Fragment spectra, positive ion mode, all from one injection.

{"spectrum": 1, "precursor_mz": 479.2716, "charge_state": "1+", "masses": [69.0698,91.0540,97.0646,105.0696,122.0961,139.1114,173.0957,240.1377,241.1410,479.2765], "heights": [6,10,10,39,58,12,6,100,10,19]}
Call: Possibly a dimer of the ion at 240.1377. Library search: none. No confident formula. Small ions: 139.1114 C9H15O+, 122.0961 C8H12N+, 105.0696 C8H9+, 97.0646 C6H9O+, 91.0540 C7H7+, 69.0698 C5H9+. RT 5.0 min.

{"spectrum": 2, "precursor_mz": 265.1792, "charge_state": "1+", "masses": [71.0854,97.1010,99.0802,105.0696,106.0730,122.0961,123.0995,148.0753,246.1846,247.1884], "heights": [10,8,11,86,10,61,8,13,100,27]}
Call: Ion formula C16H25O3+; adduct and structure open. Much of the strong signal is not assigned to this ion. RT 4.8 min.

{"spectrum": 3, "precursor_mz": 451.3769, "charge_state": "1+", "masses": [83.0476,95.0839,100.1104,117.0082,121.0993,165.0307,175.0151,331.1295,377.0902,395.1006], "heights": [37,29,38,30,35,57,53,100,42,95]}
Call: Ion formula C28H51O4+; adduct and structure open. A better scan would help confirm this. Much of the strong signal is not assigned to this ion. RT 4.8 min.

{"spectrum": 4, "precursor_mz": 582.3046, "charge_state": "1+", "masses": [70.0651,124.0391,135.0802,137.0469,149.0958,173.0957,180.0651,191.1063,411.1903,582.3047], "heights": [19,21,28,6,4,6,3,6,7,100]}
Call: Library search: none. No confident formula. Small ions: 149.0958 C10H13O+, 135.0802 C9H11O+, 124.0391 C6H6NO2+, 70.0651 C4H8N+. Often a marker: 70.0651 (proline immonium); isomers are possible. RT 5.1 min.

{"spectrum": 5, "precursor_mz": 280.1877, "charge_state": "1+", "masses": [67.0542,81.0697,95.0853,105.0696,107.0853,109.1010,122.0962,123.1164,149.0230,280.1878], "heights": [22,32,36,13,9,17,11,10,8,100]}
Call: Ion formula probably C14H27NNaO3+. Another ion of the same compound would help confirm this. Estimated probability 0.56. RT 5.2 min.
Peak assignments: 67.0542 C5H7+; 81.0697 C6H9+; 95.0853 C7H11+; 105.0696 C8H9+; 107.0853 C8H11+; 109.1010 C8H13+; 122.0962 C8H12N+; 123.1164 C9H15+; 280.1878 precursor

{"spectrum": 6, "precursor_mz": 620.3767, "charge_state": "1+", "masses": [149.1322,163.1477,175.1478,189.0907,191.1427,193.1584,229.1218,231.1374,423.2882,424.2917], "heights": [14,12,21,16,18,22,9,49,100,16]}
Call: Ion formula probably C34H54NO9+. Another ion of the same compound would help confirm this. Estimated probability 0.70. RT 5.1 min.
Peak assignments: 149.1322 C11H17+; 163.1477 C12H19+; 175.1478 C13H19+; 189.0907 C12H13O2+; 191.1427 C13H19O+; 193.1584 C13H21O+; 229.1218 C15H17O2+; 231.1374 C15H19O2+; 423.2882 C28H39O3+

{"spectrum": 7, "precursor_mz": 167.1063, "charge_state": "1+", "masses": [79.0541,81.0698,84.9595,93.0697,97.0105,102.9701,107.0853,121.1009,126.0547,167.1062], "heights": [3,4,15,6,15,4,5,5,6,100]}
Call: Ion formula C10H15O2+; adduct and structure open. RT 4.8 min.

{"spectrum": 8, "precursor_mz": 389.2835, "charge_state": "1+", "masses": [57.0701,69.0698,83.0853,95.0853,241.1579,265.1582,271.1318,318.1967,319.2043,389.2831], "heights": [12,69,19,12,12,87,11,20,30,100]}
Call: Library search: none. Candidate ion formulas, none certain: C28H37O+ (73% of fragment height). If C28H37O+: main product ions: 319.2043 C23H27O+, 265.1582 C19H21O+, 241.1579 C17H21O+, 95.0853 C7H11+, 83.0853 C6H11+, 69.0698 C5H9+, 57.0701 C4H9+. RT 5.2 min.

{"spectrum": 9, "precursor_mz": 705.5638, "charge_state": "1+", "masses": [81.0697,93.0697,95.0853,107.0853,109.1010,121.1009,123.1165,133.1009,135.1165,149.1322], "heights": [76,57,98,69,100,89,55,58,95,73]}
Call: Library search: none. Candidate ion formulas, none certain: C43H77O7+ (100% of fragment height). Top candidate: [M+H]+ of C43H76O7. If C43H77O7+: fragment formulas: 149.1322 C11H17+, 135.1165 C10H15+, 133.1009 C10H13+, 123.1165 C9H15+, 109.1010 C8H13+, 107.0853 C8H11+, 95.0853 C7H11+, 93.0697 C7H9+, 81.0697 C6H9+. RT 5.1 min.

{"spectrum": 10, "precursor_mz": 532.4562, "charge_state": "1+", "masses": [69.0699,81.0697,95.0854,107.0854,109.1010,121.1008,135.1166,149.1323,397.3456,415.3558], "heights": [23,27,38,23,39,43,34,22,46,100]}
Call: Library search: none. Candidate ion formulas, none certain: C30H62NO6+ (90% of fragment height). Top candidate: [M+NH4]+ of C30H58O6. If C30H62NO6+: peaks explained: 415.3558 C28H47O2+, 149.1323 C11H17+, 135.1166 C10H15+, 109.1010 C8H13+, 107.0854 C8H11+, 95.0854 C7H11+, 81.0697 C6H9+, 69.0699 C5H9+. RT 4.8 min.

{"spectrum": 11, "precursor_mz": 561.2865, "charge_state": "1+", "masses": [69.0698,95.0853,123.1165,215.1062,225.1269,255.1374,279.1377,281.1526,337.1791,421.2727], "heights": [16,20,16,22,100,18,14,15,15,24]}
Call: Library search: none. Candidate ion formulas, none certain: C31H45O7S+ (93% of fragment height). Small ions: 123.1165 C9H15+, 95.0853 C7H11+, 69.0698 C5H9+. RT 5.1 min.

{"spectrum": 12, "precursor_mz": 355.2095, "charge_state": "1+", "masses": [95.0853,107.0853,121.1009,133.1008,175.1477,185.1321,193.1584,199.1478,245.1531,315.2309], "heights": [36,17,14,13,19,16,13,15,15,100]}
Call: Ion formula C19H31O6+; adduct and structure open. Estimated probability 0.99. RT 4.9 min.
Peak assignments: 95.0853 C7H11+; 107.0853 C8H11+; 133.1008 C10H13+; 175.1477 C13H19+; 185.1321 C14H17+; 193.1584 C13H21O+; 245.1531 C16H21O2+

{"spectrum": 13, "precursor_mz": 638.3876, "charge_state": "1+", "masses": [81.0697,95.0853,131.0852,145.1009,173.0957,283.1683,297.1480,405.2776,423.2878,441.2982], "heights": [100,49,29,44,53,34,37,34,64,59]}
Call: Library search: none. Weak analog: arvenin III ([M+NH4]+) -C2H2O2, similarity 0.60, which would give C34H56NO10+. No confident formula. Small ions: 145.1009 C11H13+, 131.0852 C10H11+, 95.0853 C7H11+, 81.0697 C6H9+. RT 4.9 min.

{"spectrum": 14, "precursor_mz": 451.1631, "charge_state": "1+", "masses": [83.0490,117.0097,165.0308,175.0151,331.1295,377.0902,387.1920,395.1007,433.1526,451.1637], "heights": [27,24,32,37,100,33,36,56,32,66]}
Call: Ion formula probably C19H33O8P2+. Estimated probability 0.61. RT 5.0 min.
Peak assignments: 83.0490 C5H7O+; 165.0308 C5H10O4P+; 175.0151 C6H8O4P+; 377.0902 C15H23O7P2+ (C4H10O lost); 395.1007 C15H25O8P2+ (C4H8 lost); 433.1526 C19H31O7P2+ (H2O lost); 451.1637 precursor

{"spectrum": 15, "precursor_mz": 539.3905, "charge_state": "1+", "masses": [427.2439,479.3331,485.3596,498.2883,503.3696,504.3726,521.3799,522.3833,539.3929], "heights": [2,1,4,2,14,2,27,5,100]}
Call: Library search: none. Candidate ion formulas, none certain: C29H56NaO7+ (64% of fragment height). Top candidate: [M+Na]+ of C29H56O7. If C29H56NaO7+: fragments: 521.3799 C29H54NaO6+, 479.3331 C26H48NaO6+. Neutral losses: H2O to 521.3799, 2 H2O to 503.3696, 3 H2O to 485.3596. RT 4.9 min.

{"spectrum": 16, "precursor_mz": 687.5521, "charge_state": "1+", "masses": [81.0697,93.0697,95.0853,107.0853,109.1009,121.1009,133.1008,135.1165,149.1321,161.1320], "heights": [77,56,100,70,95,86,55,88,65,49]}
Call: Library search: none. Candidate ion formulas, none certain: C43H75O6+ (100% of fragment height). Small ions: 161.1320 C12H17+, 149.1321 C11H17+, 135.1165 C10H15+, 133.1008 C10H13+, 109.1009 C8H13+, 107.0853 C8H11+, 95.0853 C7H11+, 93.0697 C7H9+, 81.0697 C6H9+. RT 5.1 min.

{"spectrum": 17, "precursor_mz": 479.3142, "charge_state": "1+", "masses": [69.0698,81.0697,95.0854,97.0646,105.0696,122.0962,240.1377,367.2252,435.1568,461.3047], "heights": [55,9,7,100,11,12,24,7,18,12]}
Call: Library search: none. Candidate ion formulas, none certain: C23H47N2O6S+ (94% of fragment height). Neutral losses: H2O to 461.3047. Small ions: 122.0962 C8H12N+, 105.0696 C8H9+, 97.0646 C6H9O+, 95.0854 C7H11+, 81.0697 C6H9+, 69.0698 C5H9+. RT 5.0 min.

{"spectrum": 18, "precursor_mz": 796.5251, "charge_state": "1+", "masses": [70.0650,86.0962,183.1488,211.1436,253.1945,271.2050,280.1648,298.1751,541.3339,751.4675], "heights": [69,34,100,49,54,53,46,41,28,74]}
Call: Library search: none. No confident formula. Neutral losses: C2H7N to 751.4675. Small ions: 86.0962 C5H12N+, 70.0650 C4H8N+. Often a marker: 86.0962 (leucine or isoleucine immonium), 70.0650 (proline immonium); isomers are possible. RT 5.1 min.

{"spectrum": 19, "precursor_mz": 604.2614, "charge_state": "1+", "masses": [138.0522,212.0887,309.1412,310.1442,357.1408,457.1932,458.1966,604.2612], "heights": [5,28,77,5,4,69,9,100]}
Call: C31H39N3NaO8+; most likely C31H39N3O8 as [M+Na]+. No structure assigned. Estimated probability 0.78. RT 5.2 min.
Peak assignments: 138.0522 C5H9NNaO2+; 212.0887 C8H15NNaO4+; 309.1412 C13H22N2NaO5+; 357.1408 C17H22N2NaO5+; 457.1932 C22H30N2NaO7+; 604.2612 precursor

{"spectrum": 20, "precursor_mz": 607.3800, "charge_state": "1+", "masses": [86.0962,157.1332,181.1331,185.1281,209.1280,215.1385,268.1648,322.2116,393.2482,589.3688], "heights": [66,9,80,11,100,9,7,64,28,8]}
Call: Ion formula probably C30H51N6O7+. Estimated probability 0.68. RT 4.8 min.
Ranked candidates for C30H50N6O7 [M+H]+: fusahexin, CC(C)CC1NC(=O)C(C)NC(=O)C(CC(C)C)NC(=O)C(CC(C)C)NC(=O)C2CCC3OC(C)C(NC1=O)C(=O)N32: 10%; CCC(C)C1NC(=O)C2CC=CN2C(=O)C(C(C)O)NC(=O)C(CC(C)C)NC(=O)C(C)NC(=O)C(CC(C)C)NC1=O (in silico): 7%; not listed: 83%
Peak assignments: 86.0962 C5H12N+; 157.1332 C8H17N2O+; 181.1331 C10H17N2O+; 185.1281 C9H17N2O2+; 209.1280 C11H17N2O2+; 215.1385 C10H19N2O3+; 268.1648 C13H22N3O3+; 322.2116 C17H28N3O3+; 393.2482 C20H33N4O4+; 589.3688 C30H49N6O6+ (H2O lost)

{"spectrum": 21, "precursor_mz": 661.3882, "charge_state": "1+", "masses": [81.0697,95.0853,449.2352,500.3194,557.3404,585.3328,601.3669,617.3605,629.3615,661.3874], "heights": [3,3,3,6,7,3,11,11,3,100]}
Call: C31H54N6NaO8+; most likely C31H54N6O8 as [M+Na]+. No structure assigned. Estimated probability 0.88. RT 5.0 min.
Peak assignments: 81.0697 C6H9+; 95.0853 C7H11+; 557.3404 C27H46N6NaO5+; 601.3669 C29H50N6NaO6+ (C2H4O2 lost); 617.3605 C29H50N6NaO7+ (C2H4O lost); 629.3615 C30H50N6NaO7+ (CH4O lost); 661.3874 precursor

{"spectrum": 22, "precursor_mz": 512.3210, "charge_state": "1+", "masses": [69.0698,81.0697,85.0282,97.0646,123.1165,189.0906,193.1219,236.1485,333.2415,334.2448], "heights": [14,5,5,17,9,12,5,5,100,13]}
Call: C27H46NO8+; most likely C27H42O8 as [M+NH4]+. No structure assigned. Estimated probability 0.77. RT 5.2 min.
Peak assignments: 69.0698 C5H9+; 81.0697 C6H9+; 85.0282 C4H5O2+; 97.0646 C6H9O+; 123.1165 C9H15+; 189.0906 C12H13O2+; 193.1219 C12H17O2+; 236.1485 C10H22NO5+; 333.2415 C21H33O3+

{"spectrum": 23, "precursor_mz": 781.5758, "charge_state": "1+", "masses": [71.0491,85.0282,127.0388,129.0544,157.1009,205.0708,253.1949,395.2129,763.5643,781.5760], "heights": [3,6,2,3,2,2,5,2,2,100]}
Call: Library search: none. No confident formula. Neutral losses: H2O to 763.5643. Small ions: 157.1009 C12H13+, 129.0544 C6H9O3+, 127.0388 C6H7O3+, 85.0282 C4H5O2+, 71.0491 C4H7O+. RT 5.0 min.

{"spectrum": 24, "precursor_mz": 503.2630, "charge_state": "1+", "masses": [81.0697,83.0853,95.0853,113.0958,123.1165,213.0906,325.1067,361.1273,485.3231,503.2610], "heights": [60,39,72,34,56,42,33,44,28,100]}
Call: Ion formula probably C28H39O8+. A better scan would help confirm this. Estimated probability 0.55. RT 5.3 min.
Peak assignments: 81.0697 C6H9+; 83.0853 C6H11+; 95.0853 C7H11+; 113.0958 C7H13O+; 123.1165 C9H15+; 213.0906 C14H13O2+; 361.1273 C19H21O7+; 503.2610 precursor

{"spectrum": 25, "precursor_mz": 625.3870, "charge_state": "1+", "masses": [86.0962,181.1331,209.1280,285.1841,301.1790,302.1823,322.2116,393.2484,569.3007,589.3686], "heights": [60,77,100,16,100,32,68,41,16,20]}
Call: Ion formula probably C30H53N6O8+. Estimated probability 0.65. RT 4.8 min.
Peak assignments: 86.0962 C5H12N+; 181.1331 C10H17N2O+; 209.1280 C11H17N2O2+; 285.1841 C19H25O2+; 301.1790 C19H25O3+; 322.2116 C17H28N3O3+; 589.3686 C30H49N6O6+ (2 H2O lost)

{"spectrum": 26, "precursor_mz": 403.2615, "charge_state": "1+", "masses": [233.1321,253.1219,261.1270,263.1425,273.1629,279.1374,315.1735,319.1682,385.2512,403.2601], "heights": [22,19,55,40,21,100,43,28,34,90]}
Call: Ion formula probably C28H35O2+. Another ion of the same compound would help confirm this. Estimated probability 0.86. RT 5.3 min.
Peak assignments: 233.1321 C18H17+; 253.1219 C17H17O2+; 261.1270 C19H17O+; 263.1425 C19H19O+; 273.1629 C21H21+; 279.1374 C19H19O2+; 315.1735 C23H23O+ (C5H12O lost); 319.1682 C22H23O2+ (C6H12 lost); 385.2512 C28H33O+ (H2O lost); 403.2601 precursor

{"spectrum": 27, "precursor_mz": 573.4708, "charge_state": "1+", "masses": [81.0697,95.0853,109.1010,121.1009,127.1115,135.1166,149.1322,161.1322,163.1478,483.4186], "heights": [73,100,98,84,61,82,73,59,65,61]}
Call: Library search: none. Candidate ion formulas, none certain: C33H65O7+ (96% of fragment height). Top candidate: [M+H]+ of C33H64O7. If C33H65O7+: main product ions: 483.4186 C33H55O2+, 163.1478 C12H19+, 161.1322 C12H17+, 149.1322 C11H17+, 135.1166 C10H15+, 127.1115 C8H15O+, 109.1010 C8H13+, 95.0853 C7H11+, 81.0697 C6H9+. RT 4.9 min.

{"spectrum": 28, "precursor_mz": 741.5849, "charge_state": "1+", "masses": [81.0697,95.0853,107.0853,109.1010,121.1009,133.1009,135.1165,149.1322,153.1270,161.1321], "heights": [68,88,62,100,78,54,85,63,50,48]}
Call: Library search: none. Candidate ion formulas, none certain: C43H81O9+ (100% of fragment height). Top candidate: [M+H]+ of C43H80O9. If C43H81O9+: main product ions: 161.1321 C12H17+, 153.1270 C10H17O+, 149.1322 C11H17+, 135.1165 C10H15+, 133.1009 C10H13+, 109.1010 C8H13+, 107.0853 C8H11+, 95.0853 C7H11+, 81.0697 C6H9+. RT 5.0 min.

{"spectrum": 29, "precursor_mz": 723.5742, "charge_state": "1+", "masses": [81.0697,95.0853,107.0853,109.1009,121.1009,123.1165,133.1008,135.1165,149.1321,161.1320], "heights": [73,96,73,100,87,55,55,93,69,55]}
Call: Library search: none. Candidate ion formulas, none certain: C43H79O8+ (100% of fragment height). Top candidate: [M+H]+ of C43H78O8. If C43H79O8+: fragment formulas: 161.1320 C12H17+, 149.1321 C11H17+, 135.1165 C10H15+, 133.1008 C10H13+, 123.1165 C9H15+, 109.1009 C8H13+, 107.0853 C8H11+, 95.0853 C7H11+, 81.0697 C6H9+. RT 5.1 min.

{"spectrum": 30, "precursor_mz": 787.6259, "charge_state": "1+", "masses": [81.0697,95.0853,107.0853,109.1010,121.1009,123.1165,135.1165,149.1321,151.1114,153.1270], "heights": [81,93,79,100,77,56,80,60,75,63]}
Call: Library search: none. No confident formula. Small ions: 153.1270 C10H17O+, 151.1114 C10H15O+, 149.1321 C11H17+, 135.1165 C10H15+, 123.1165 C9H15+, 109.1010 C8H13+, 107.0853 C8H11+, 95.0853 C7H11+, 81.0697 C6H9+. RT 5.2 min.

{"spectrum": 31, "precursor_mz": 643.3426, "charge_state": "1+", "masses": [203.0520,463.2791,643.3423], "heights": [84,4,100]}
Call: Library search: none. No confident formula. RT 4.9 min.

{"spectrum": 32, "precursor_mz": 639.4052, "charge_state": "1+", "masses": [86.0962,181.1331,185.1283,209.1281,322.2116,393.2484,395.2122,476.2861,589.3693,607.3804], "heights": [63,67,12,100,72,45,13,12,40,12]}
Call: Ion formula probably C31H55N6O8+. Estimated probability 0.68. RT 5.1 min.
Peak assignments: 86.0962 C5H12N+; 181.1331 C10H17N2O+; 185.1283 C9H17N2O2+; 209.1281 C11H17N2O2+; 322.2116 C17H28N3O3+; 395.2122 C15H31N4O8+; 476.2861 C24H38N5O5+; 589.3693 C30H49N6O6+ (CH6O2 lost); 607.3804 C30H51N6O7+ (CH4O lost)

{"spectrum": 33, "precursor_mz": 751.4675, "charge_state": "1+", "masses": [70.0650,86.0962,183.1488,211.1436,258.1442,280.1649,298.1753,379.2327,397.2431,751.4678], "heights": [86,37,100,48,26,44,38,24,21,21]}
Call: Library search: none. No confident formula. Small ions: 86.0962 C5H12N+, 70.0650 C4H8N+. Often a marker: 86.0962 (leucine or isoleucine immonium), 70.0650 (proline immonium); isomers are possible. RT 5.1 min.

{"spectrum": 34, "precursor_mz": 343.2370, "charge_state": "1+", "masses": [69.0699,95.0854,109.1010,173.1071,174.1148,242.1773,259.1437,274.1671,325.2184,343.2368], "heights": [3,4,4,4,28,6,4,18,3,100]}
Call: Ion formula probably C21H31N2O2+. Estimated probability 0.59. RT 4.8 min.
Peak assignments: 69.0699 C5H9+; 95.0854 C7H11+; 109.1010 C8H13+; 173.1071 C11H13N2+; 174.1148 C11H14N2+•; 242.1773 C16H22N2+•; 259.1437 C15H19N2O2+ (C6H12 lost); 274.1671 C16H22N2O2+•; 343.2368 precursor

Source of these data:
Species: Alternaria
Mass spectrometer: Q Exactive
Study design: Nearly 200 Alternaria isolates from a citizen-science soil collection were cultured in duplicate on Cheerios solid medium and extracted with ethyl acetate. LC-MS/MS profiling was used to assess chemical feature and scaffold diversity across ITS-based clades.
Material: fungal culture extract
Extract: ethyl acetate
Method: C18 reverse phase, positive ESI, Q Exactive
Time: 3 weeks
Study: Chemical and Genetic Fungal Diversity
